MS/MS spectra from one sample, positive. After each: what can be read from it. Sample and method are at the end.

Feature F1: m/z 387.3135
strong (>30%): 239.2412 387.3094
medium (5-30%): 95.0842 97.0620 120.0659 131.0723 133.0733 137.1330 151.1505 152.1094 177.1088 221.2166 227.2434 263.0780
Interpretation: Low-mass fragments fit 137.1330 C10H17+, 120.0659 C4H10NO3+. Observed at 408 s.

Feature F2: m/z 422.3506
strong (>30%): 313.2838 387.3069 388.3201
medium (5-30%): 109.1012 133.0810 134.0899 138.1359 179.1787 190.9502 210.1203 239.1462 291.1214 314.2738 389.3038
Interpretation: Tentative composition C22H48NO6+. Another ion of the same compound would help confirm this. Observed at 408 s.

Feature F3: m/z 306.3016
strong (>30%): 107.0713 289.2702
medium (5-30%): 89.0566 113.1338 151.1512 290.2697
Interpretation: Tentative composition C17H40NO3+. Another ion of the same compound would help confirm this. Much of the strong signal is not assigned to this ion. Observed at 419 s.

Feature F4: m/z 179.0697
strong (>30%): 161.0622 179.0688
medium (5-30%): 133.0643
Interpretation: The ion is C10H11O3+. This scan alone may not settle the call. Observed at 425 s.

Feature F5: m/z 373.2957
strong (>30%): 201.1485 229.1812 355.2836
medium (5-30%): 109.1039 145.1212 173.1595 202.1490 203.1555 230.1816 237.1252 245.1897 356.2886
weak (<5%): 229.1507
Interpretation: Candidate ion formulas, none certain: C21H41O5+ 0.87. The first would be C21H40O5 as [M+H]+. Assuming C21H41O5+: peaks explained: 355.2836 C21H39O4+, 229.1812 C13H25O3+, 201.1485 C11H21O3+, 145.1212 C8H17O2+. Losses from the precursor: H2O to 355.2836. Observed at 447 s.

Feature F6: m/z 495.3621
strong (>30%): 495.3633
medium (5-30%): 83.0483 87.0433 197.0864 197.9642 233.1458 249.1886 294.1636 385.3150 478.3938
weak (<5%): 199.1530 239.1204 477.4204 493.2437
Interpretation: Tentative composition C27H52NaO6+. Another ion of the same compound would help confirm this. Observed at 463 s.

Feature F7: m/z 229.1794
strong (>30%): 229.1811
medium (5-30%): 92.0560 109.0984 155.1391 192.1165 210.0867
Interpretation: Tentative composition C13H25O3+. May be an in-source fragment. Observed at 476 s.

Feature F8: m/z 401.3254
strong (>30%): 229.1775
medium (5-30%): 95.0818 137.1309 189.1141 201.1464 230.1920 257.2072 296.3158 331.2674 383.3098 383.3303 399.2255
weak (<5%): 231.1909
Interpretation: The ion is C23H45O5+. Another ion of the same compound would help confirm this. Much of the strong signal is not assigned to this ion. Observed at 476 s.

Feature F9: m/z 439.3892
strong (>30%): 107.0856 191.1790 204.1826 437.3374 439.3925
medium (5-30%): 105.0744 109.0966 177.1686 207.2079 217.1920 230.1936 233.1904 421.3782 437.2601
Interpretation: Tentative composition C31H51O+. This scan alone may not settle the call. Observed at 486 s.

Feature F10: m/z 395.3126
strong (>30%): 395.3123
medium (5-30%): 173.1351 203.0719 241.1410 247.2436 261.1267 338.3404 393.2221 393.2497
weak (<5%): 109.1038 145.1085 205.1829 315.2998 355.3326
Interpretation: Tentative composition C22H44NaO4+. Another ion of the same compound would help confirm this. Observed at 500 s.

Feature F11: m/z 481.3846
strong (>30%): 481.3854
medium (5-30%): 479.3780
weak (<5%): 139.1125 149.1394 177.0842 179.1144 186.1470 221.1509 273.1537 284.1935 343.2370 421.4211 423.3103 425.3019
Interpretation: Low-mass fragments fit 149.1394 C5H17N4O+, 139.1125 C9H15O+. Observed at 528 s.

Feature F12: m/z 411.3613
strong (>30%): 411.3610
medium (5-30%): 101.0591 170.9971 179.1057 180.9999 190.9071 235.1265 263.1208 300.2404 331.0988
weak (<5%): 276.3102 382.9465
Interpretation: Tentative composition C29H47O+. This scan alone may not settle the call. Observed at 546 s.

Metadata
Source: Homo sapiens
Instrument: maXis
Preparation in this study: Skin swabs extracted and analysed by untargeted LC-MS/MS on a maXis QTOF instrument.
Clinical group: healthy
Material: skin swab
Title: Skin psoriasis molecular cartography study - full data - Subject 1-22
